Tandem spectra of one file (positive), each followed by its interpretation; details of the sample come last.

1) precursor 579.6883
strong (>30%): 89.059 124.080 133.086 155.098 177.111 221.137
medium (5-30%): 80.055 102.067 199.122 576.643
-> Low-mass fragments fit 133.086 C6H13O3+, 89.059 C4H9O2+. tR 234 s.

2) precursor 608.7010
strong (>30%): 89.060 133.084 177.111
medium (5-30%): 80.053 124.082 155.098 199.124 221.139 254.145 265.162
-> Low-mass fragments fit 89.060 C4H9O2+. tR 235 s.

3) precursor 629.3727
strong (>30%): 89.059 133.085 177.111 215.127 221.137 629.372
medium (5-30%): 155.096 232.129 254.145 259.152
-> Best ion formula, uncertain: C29H57O14+. A better scan would help confirm this. tR 235 s.
Ranked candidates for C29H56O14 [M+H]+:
- C#CCOCCOCCOCCOCCOCCOCCOCCOCCOCCOCCOCCOCCOCCO 0.28
- none of these 0.72
Fragment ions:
- 629.372 precursor
- 259.152 C13H23O5+
- 221.137 C10H21O5+
- 215.127 C11H19O4+
- 133.085 C6H13O3+
- 89.059 C4H9O2+

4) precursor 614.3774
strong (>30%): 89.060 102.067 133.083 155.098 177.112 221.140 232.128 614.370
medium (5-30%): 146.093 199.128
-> Best ion formula, uncertain: C28H56NO13+. A better scan would help confirm this. tR 236 s.

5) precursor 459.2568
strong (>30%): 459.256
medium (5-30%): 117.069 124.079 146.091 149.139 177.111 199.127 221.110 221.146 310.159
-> Low-mass fragments fit 149.139 C5H17N4O+, 146.091 C5H12N3O2+. tR 236 s.

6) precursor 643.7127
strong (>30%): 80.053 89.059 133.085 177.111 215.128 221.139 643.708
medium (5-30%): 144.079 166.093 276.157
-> Low-mass fragments fit 89.059 C4H9O2+. tR 236 s.

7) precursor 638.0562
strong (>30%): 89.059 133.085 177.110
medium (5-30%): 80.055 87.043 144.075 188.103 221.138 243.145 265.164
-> Low-mass fragments fit 89.059 C4H9O2+, 87.043 C4H7O2+. tR 237 s.

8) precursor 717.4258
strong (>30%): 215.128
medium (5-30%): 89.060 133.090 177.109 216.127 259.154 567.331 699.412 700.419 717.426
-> Likely formula C33H64O16 ([M+H]+, ion C33H65O16+). A better scan would help confirm this. tR 238 s.
Ranked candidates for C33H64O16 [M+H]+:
- O=C(O)CCCCCCCC(=O)OCCOCCOCCOCCOCCOCCOCCOCCOCCOCCOCCOCCO (in silico) 0.07
- O=C(CCCCCCCC(=O)OCCOCCOCCOCCOCCOCCO)OCCOCCOCCOCCOCCOCCO (in silico) 0.03
- none of these 0.90
Fragment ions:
- 717.426 precursor
- 699.412 C33H63O15+ (loss of H2O)
- 259.154 C13H23O5+
- 215.128 C11H19O4+
- 89.060 C4H9O2+

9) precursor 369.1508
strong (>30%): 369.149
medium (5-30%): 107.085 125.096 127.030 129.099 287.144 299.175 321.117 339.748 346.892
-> Best ion formula, uncertain: C16H26NaO8+. A better scan would help confirm this. tR 238 s.

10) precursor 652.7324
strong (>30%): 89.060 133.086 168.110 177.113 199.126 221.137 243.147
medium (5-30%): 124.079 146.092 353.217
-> Low-mass fragments fit 133.086 C6H13O3+, 89.060 C4H9O2+. tR 238 s.

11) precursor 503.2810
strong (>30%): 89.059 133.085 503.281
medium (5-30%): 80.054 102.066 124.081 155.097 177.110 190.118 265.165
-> Best ion formula, uncertain: C23H44NaO10+. Another ion of the same compound would help confirm this. tR 239 s.

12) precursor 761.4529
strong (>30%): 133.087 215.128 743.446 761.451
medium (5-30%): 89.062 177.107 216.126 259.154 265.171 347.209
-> The ion is C35H69O17+. A better scan would help confirm this. tR 241 s.

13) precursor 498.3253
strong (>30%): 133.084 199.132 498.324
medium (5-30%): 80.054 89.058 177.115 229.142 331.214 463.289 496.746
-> Best ion formula, uncertain: C23H48NO10+. A better scan would help confirm this. tR 241 s.

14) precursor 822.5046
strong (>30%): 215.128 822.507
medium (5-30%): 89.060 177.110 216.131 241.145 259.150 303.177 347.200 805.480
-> Likely formula C37H72O18 ([M+NH4]+, ion C37H76NO18+). tR 241 s.
Ranked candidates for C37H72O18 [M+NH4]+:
- O=C(O)CCCCCCCC(=O)OCCOCCOCCOCCOCCOCCOCCOCCOCCOCCOCCOCCOCCOCCO (in silico) 0.19
- none of these 0.81
Fragment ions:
- 822.507 precursor
- 805.480 C37H73O18+ (loss of NH3)
- 347.200 C24H27O2+
- 215.128 C11H19O4+
- 89.060 C4H9O2+

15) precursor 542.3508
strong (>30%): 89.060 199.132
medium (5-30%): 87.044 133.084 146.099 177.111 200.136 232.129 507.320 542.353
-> Best ion formula, uncertain: C25H52NO11+. tR 242 s.
Fragment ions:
- 542.353 precursor
- 199.132 C11H19O3+
- 89.060 C4H9O2+
- 87.044 C4H7O2+

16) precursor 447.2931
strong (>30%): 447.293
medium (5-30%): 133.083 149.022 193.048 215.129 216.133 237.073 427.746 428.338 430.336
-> Best ion formula, uncertain: C21H44NaO8+. Another ion of the same compound would help confirm this. tR 243 s.

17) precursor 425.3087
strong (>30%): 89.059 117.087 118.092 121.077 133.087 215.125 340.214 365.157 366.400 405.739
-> Best ion formula, uncertain: C21H45O8+. A better scan would help confirm this. tR 243 s.

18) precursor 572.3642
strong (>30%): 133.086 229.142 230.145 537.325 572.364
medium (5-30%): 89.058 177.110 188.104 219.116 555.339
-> Best ion formula, uncertain: C26H54NO12+. A better scan would help confirm this. tR 243 s.
Fragment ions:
- 572.364 precursor
- 555.339 C26H51O12+ (loss of NH3)
- 537.325 C26H49O11+ (loss of H2O + NH3)
- 229.142 C12H21O4+
- 219.116 C17H15+
- 133.086 C6H13O3+

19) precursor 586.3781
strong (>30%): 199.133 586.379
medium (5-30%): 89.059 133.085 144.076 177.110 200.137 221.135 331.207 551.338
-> Likely formula C27H52O12 ([M+NH4]+, ion C27H56NO12+). A better scan would help confirm this. tR 244 s.
Fragment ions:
- 586.379 precursor
- 551.338 C27H51O11+ (loss of H2O + NH3)
- 199.133 C11H19O3+
- 133.085 C6H13O3+
- 89.059 C4H9O2+

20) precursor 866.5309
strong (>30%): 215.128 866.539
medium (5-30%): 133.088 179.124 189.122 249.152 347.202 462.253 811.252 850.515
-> The ion is C39H80NO19+. A better scan would help confirm this. tR 244 s.
Fragment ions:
- 866.539 precursor
- 462.253 C18H40NO12+
- 347.202 C24H27O2+
- 215.128 C11H19O4+

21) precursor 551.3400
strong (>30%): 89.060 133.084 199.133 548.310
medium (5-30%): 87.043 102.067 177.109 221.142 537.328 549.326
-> Low-mass fragments fit 89.060 C4H9O2+, 87.043 C4H7O2+. tR 245 s.

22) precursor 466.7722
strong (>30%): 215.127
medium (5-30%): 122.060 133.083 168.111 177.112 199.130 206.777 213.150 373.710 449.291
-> Low-mass fragments fit 122.060 C7H8NO+. tR 245 s.

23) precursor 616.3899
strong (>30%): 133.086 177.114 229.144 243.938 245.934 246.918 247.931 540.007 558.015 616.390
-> Best ion formula, uncertain: C28H58NO13+. A better scan would help confirm this. Much of the strong signal is not assigned to this ion. tR 246 s.

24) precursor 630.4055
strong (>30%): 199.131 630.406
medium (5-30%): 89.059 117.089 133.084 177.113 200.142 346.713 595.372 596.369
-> Likely formula C29H56O13 ([M+NH4]+, ion C29H60NO13+). A better scan would help confirm this. tR 247 s.
Fragment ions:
- 630.406 precursor
- 200.142 C14H18N+
- 199.131 C11H19O3+
- 89.059 C4H9O2+

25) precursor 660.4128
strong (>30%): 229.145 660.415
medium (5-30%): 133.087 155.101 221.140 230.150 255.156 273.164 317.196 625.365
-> Best ion formula, uncertain: C30H62NO14+. A better scan would help confirm this. tR 248 s.
Fragment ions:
- 660.415 precursor
- 317.196 C16H29O6+
- 273.164 C21H21+
- 229.145 C15H19NO+•
- 221.140 C13H19NO2+•
- 133.087 C6H13O3+

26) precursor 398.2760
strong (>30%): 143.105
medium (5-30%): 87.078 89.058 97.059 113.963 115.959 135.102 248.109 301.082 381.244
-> Best ion formula, uncertain: C18H40NO8+. A better scan would help confirm this. Much of the strong signal is not assigned to this ion. tR 248 s.

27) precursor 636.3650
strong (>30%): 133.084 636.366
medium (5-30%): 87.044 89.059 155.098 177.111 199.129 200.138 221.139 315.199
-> Best ion formula, uncertain: C32H56NNaO8P+. Another ion of the same compound would help confirm this. tR 248 s.

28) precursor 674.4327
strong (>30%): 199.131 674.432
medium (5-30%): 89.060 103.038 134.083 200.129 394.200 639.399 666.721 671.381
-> Best ion formula, uncertain: C31H64NO14+. A better scan would help confirm this. tR 249 s.

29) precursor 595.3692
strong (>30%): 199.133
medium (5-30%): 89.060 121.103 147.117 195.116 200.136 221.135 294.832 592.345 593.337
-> Low-mass fragments fit 147.117 C11H15+, 89.060 C4H9O2+. tR 249 s.

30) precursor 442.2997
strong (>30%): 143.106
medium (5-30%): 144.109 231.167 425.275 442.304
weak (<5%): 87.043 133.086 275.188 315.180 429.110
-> Best ion formula, uncertain: C20H44NO9+. Another ion of the same compound would help confirm this. tR 251 s.
Fragment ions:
- 442.304 precursor
- 425.275 C20H41O9+ (loss of NH3)
- 143.106 C8H15O2+
- 133.086 C6H13O3+

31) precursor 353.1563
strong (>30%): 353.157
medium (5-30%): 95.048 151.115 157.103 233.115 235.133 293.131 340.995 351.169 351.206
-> The ion is C16H26NaO7+. A better scan would help confirm this. tR 251 s.

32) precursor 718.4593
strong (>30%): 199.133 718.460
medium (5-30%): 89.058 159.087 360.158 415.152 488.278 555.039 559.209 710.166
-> Best ion formula, uncertain: C33H68NO15+. A better scan would help confirm this. tR 252 s.
Fragment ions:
- 718.460 precursor
- 360.158 C23H22NO3+
- 199.133 C11H19O3+

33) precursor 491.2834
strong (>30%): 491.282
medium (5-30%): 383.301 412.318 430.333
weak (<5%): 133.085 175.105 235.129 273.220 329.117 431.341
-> The ion is C22H44NaO10+. Another ion of the same compound would help confirm this. tR 253 s.

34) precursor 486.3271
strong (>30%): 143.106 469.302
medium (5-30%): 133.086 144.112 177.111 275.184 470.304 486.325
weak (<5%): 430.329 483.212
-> Best ion formula, uncertain: C22H48NO10+. Another ion of the same compound would help confirm this. tR 253 s.
Fragment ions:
- 486.325 precursor
- 469.302 C22H45O10+ (loss of NH3)
- 143.106 C8H15O2+
- 133.086 C6H13O3+

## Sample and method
Organism: Homo sapiens
Mass spectrometer: maXis
Study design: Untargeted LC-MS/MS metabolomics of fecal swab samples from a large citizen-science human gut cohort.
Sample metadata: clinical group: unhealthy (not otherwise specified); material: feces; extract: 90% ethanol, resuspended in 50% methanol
Data set: AmericanGut3K dataset
